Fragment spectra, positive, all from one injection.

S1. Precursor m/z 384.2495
112.1122; 14 C7H14N+ / 182.1542; 22 C11H20NO+ / 210.1491; 100 C12H20NO2+ (C7H14N2O3 lost) / 228.1598; 21 C12H22NO3+ (C7H12N2O2 lost)
256.2023; 28 C13H26N3O2+ (C6H8O3 lost) / 303.1230; 16 / 337.2125; 40 C18H29N2O4+ (CH5NO lost) / 349.1287; 25
355.2232; 52 C18H31N2O5+ (CH3N lost) / 367.1400; 19
Assignment: Tentative composition C19H34N3O5+. (p = 0.67). Elutes at 253 s.

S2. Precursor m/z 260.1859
99.0443; 46 C5H7O2+ (C8H19NO2 lost) / 113.0597; 36 C6H9O2+ (C7H17NO2 lost) / 115.0755; 40 C6H11O2+ (C7H15NO2 lost) / 155.1068; 100 C9H15O2+ (C4H11NO2 lost)
165.0909; 35 C10H13O2+ (C3H13NO2 lost) / 183.1019; 57 C10H15O3+ (C3H11NO lost) / 219.0993; 37 / 225.1125; 53
241.9813; 57 / 243.1230; 41
Assignment: Likely formula C13H22O4 ([M+NH4]+, ion C13H26NO4+). (p = 0.89). Elutes at 291 s.

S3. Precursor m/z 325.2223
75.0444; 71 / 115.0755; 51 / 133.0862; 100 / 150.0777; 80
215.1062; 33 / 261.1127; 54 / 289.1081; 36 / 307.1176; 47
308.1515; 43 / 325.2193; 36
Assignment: Tentative composition C15H33O7+. Elutes at 259 s.

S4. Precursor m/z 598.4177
100.1122; 20 C6H14N+ / 128.0708; 15 C6H10NO2+ / 182.1543; 19 C11H20NO+ / 184.0742; 17
209.1653; 17 C12H21N2O+ / 210.1491; 100 C12H20NO2+ / 228.1596; 17 C12H22NO3+ / 337.2127; 25 C18H29N2O4+
580.4081; 22 C30H54N5O6+ (H2O lost) / 598.4162; 62 precursor
Assignment: Likely formula C30H55N5O7 ([M+H]+, ion C30H56N5O7+). (p = 0.88). Elutes at 285 s.

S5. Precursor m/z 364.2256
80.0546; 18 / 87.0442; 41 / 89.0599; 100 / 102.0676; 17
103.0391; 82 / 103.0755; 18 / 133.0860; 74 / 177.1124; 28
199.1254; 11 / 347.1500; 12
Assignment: By mass alone: 133.0860 C6H13O3+, 103.0755 C5H11O2+, 103.0391 C4H7O3+, 89.0599 C4H9O2+, 87.0442 C4H7O2+. Commonly read as 133.0860 (polyethylene glycol unit), 89.0599 (polyethylene glycol unit), though other structures fit. No confident formula. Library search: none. Elutes at 286 s.

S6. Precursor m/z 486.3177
86.0966; 21 C5H12N+ / 100.1122; 18 C6H14N+ / 114.0915; 100 C6H12NO+ / 182.1542; 20 C11H20NO+
210.1490; 100 C12H20NO2+ / 228.1597; 20 C12H22NO3+ / 337.2122; 34 C18H29N2O4+ (C6H15NO3 lost) / 355.2232; 23 C18H31N2O5+ (C6H13NO2 lost)
468.3076; 28 C24H42N3O6+ (H2O lost) / 486.3185; 59 precursor
Assignment: Tentatively O=C(O)CCCCCNC(=O)CCCCCNC(=O)CCCCCNC(=O)CCCCC(=O)O or a related isomer (C24H43N3O7, [M+H]+). Likely class: Carboxylic acids and derivatives. (p = 0.51). Elutes at 286 s.
Ranked candidates for C24H43N3O7 [M+H]+: O=C(O)CCCCCNC(=O)CCCCCNC(=O)CCCCCNC(=O)CCCCC(=O)O 0.18; something else 0.82

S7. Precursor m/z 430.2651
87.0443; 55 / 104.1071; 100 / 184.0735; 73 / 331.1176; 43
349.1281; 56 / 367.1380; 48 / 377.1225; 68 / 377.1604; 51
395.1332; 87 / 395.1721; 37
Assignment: By mass alone: 104.1071 C5H14NO+, 87.0443 C4H7O2+. Commonly read as 104.1071 (choline), though other structures fit. No confident formula. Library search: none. Elutes at 269 s.

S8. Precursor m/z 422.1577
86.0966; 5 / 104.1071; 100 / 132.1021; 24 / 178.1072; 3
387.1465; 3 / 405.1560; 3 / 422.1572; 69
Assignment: By mass alone: 132.1021 C6H14NO2+, 104.1071 C5H14NO+, 86.0966 C5H12N+. Commonly read as 104.1071 (choline), though other structures fit. Candidate ion formulas, none certain: C17H29NO9P+ 0.31; C18H29ClNO8+ 0.16; C19H29KNO7+ 0.11. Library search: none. Elutes at 264 s.

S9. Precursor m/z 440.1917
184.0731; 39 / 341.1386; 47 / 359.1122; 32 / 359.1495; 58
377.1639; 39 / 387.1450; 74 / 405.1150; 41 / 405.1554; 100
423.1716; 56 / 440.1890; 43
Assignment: Losses from the precursor: H2O + NH3 to 405.1554. Candidate ion formulas, none certain: C21H30NO9+ 0.54. Assuming C21H30NO9+: assigned ions: 405.1554 C21H25O8+, 387.1450 C21H23O7+, 359.1495 C20H23O6+, 359.1122 C19H19O7+, 341.1386 C20H21O5+. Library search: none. Elutes at 267 s.

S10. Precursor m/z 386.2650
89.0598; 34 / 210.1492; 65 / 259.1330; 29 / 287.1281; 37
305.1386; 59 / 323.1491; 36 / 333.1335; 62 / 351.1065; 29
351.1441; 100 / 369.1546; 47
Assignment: Ion formula C19H36N3O5+; adduct and structure open. This scan alone may not settle the call. Some main peaks are unassigned, so the spectrum may be mixed. Elutes at 280 s.

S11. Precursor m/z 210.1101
112.0758; 4 C6H10NO+ (C3H7NaO2 lost) / 124.0759; 10 C7H10NO+ (C2H7NaO2 lost) / 145.0887; 6 / 150.0912; 4 C9H12NO+ (H5NaO2 lost)
164.1069; 6 / 165.0732; 4 / 178.0509; 6 / 192.1005; 9 C9H15NNaO2+ (H2O lost)
192.1381; 7 / 210.1104; 100 precursor
Assignment: Tentative composition C9H17NNaO3+. (p = 0.52). Elutes at 240 s.

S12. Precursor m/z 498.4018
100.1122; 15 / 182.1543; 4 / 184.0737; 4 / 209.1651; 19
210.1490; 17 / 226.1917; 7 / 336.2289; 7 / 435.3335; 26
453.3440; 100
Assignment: Losses from the precursor: C2H7N to 453.3440. By mass alone: 100.1122 C6H14N+. No confident formula. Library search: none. Elutes at 269 s.

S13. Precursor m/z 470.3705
100.1122; 14 C6H14N+ / 182.1542; 4 C11H20NO+ / 209.1652; 19 C12H21N2O+ / 210.1492; 16 C12H20NO2+
226.1917; 7 C12H24N3O+ / 326.2808; 3 / 336.2288; 7 / 435.3336; 27 C24H43N4O3+ (H2O + NH3 lost)
453.3442; 100 C24H45N4O4+ (NH3 lost)
Assignment: Tentatively O=C1CCCCC(=O)NCCCCCCNC(=O)CCCCC(=O)NCCCCCCN1 (C24H44N4O4, [M+NH4]+). Likely class: Lactams. (p = 0.68). Elutes at 269 s.
Ranked candidates for C24H44N4O4 [M+NH4]+: O=C1CCCCC(=O)NCCCCCCNC(=O)CCCCC(=O)NCCCCCCN1 0.68; something else 0.32

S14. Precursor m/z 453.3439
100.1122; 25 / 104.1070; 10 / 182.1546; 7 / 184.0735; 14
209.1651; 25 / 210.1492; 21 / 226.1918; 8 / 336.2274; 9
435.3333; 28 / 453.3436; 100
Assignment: Losses from the precursor: H2O to 435.3333. Candidate ion formulas, none certain: C24H45N4O4+ 0.89. Top candidate: [M+H]+ of C24H44N4O4. Assuming C24H45N4O4+: assigned ions: 435.3333 C24H43N4O3+, 226.1918 C12H24N3O+, 210.1492 C12H20NO2+, 209.1651 C12H21N2O+, 182.1546 C11H20NO+, 104.1070 C5H14NO+, 100.1122 C6H14N+. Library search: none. Elutes at 274 s.

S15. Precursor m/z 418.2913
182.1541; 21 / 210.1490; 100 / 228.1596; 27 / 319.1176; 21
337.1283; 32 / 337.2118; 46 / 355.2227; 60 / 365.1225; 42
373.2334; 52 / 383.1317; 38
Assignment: Losses from the precursor: C2H7N to 373.2334. Candidate ion formulas, none certain: C20H40N3O6+ 0.21. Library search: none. Elutes at 263 s.

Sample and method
Source given for the study: Ocean Environmental Samples
MS platform: Q Exactive
Study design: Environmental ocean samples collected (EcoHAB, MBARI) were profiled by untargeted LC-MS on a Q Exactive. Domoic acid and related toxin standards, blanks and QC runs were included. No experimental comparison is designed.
Sample: method: Q Exactive
Title: 220420 EcoHABMBARI0421 EnvMetabOrbi
Tags: Ocean
